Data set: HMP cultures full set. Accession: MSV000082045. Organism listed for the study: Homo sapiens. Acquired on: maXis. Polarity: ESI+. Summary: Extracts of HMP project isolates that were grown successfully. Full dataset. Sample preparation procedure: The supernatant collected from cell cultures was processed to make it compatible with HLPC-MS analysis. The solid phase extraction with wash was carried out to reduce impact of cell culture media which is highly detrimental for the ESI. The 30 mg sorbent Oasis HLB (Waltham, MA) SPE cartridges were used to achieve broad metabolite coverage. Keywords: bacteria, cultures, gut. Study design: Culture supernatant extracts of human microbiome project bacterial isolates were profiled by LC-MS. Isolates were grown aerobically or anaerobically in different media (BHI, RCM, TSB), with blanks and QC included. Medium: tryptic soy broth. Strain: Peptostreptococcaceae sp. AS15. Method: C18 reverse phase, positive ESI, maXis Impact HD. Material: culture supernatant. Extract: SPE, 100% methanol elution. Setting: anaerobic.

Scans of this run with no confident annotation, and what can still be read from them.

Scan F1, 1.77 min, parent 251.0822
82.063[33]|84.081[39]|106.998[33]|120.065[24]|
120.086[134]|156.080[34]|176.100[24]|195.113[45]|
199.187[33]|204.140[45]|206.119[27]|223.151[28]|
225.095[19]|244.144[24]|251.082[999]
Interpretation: The ion is C10H16N2NaO2S+. This ion alone may not settle the call.

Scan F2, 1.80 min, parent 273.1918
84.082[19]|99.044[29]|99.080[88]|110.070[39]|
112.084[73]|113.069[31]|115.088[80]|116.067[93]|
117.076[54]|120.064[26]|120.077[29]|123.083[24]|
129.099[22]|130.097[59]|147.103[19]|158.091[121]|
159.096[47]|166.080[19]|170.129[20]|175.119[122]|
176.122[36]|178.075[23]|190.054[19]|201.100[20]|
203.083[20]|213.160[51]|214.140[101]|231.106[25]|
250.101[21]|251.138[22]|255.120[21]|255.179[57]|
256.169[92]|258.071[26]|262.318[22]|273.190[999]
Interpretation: C12H25N4O3+; most likely C12H24N4O3 as [M+H]+. No structure assigned.

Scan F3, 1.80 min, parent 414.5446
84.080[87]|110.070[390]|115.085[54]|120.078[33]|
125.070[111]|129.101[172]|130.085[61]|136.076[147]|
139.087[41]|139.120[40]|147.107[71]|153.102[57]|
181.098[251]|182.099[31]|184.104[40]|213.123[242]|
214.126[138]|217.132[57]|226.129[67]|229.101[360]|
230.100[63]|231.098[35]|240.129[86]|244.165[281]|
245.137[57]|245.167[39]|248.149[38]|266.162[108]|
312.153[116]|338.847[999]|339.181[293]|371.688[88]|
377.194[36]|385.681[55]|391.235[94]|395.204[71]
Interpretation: By mass alone: 136.076 C8H10NO+, 130.085 C6H12NO2+, 84.080 C5H10N+.

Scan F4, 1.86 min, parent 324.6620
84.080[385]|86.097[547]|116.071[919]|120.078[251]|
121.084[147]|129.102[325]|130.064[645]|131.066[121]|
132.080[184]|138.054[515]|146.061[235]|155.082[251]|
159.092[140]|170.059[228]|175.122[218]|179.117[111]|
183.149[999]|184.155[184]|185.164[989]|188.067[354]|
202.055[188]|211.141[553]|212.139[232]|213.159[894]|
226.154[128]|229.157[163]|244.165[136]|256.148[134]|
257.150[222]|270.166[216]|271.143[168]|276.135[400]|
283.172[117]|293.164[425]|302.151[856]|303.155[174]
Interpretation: By mass alone: 116.071 C5H10NO2+, 84.080 C5H10N+.

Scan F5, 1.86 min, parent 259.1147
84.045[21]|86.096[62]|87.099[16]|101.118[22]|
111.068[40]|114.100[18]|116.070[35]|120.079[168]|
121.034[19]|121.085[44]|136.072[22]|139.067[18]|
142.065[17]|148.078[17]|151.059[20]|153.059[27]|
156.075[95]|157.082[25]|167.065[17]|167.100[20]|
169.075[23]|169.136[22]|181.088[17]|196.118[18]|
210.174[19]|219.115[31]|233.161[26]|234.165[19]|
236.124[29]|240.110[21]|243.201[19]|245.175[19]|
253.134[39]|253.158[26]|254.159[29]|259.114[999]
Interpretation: By mass alone: 86.096 C5H12N+.

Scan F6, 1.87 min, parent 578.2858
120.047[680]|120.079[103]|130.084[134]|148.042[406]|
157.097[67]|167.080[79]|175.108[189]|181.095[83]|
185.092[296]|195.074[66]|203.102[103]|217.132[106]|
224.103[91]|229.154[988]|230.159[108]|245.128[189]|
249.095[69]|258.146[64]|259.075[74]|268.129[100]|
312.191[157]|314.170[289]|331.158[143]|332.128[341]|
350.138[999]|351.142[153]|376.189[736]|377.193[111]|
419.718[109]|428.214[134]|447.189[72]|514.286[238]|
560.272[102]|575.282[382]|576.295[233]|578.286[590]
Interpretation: C24H44N5O9S+; most likely C24H43N5O9S as [M+H]+. No structure assigned.
Structure candidates for C24H43N5O9S [M+H]+, most likely first: CC(C)CC(NC(=O)C1CCCN1C(=O)C(CCS(C)=O)NC(=O)C(NC(=O)C(N)C(C)O)C(C)O)C(=O)O (in silico), p=7%; CCC(C)C(NC(=O)C1CCCN1C(=O)C(CCS(C)=O)NC(=O)C(NC(=O)C(N)C(C)O)C(C)O)C(=O)O (in silico), p=3%; other, p=90%
Fragment ions: m/z 120.047 C4H10NOS+; m/z 148.042 C5H10NO2S+; m/z 157.097 C7H13N2O2+; m/z 167.080 C8H11N2O2+; m/z 175.108 C7H15N2O3+; m/z 185.092 C8H13N2O3+; m/z 203.102 C8H15N2O4+; m/z 217.132 C13H17N2O+; m/z 229.154 C11H21N2O3+; m/z 245.128 C14H17N2O2+; m/z 249.095 C10H17O7+; m/z 268.129 C12H18N3O4+; m/z 312.191 C15H26N3O4+; m/z 314.170 C14H24N3O5+; m/z 332.128 C15H24O6S+•; m/z 376.189 C16H30N3O5S+; m/z 447.189 C18H31N4O7S+ loss of C6H13NO2; m/z 514.286 C23H40N5O8+ loss of CH4OS; m/z 560.272 C24H42N5O8S+ loss of H2O; m/z 578.286 C24H44N5O9S+ precursor

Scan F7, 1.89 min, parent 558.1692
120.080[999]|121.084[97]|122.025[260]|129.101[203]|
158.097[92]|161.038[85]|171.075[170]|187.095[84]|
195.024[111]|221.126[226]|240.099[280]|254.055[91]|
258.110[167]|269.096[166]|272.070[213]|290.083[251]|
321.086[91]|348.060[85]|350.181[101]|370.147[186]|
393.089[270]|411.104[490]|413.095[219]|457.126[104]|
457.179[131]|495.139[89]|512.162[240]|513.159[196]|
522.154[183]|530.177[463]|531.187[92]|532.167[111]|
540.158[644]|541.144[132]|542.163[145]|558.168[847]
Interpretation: Ion formula probably C22H32N5O8S2+. This scan alone may not settle the call.
Fragment ions: m/z 158.097 C11H12N+; m/z 171.075 C5H9N5O2+•; m/z 187.095 C9H15O4+; m/z 272.070 C18H10NO2+; m/z 321.086 C10H17N4O6S+; m/z 348.060 C10H14N5O7S+; m/z 411.104 C18H23N2O5S2+ loss of C4H9N3O3; m/z 457.126 C17H23N5O8S+•; m/z 457.179 C19H31N5O4S2+•; m/z 512.162 C21H30N5O6S2+ loss of CH2O2; m/z 540.158 C22H30N5O7S2+ loss of H2O; m/z 558.168 C22H32N5O8S2+ precursor

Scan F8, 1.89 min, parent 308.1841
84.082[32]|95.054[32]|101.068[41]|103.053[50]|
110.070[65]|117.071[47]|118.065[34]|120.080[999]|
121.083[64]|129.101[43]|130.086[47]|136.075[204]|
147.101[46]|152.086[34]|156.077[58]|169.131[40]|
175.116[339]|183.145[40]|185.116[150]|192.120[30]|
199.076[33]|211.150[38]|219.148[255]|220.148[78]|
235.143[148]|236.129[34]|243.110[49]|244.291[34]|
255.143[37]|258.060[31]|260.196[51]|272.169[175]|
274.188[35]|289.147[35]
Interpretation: By mass alone: 136.075 C8H10NO+, 110.070 C5H8N3+.
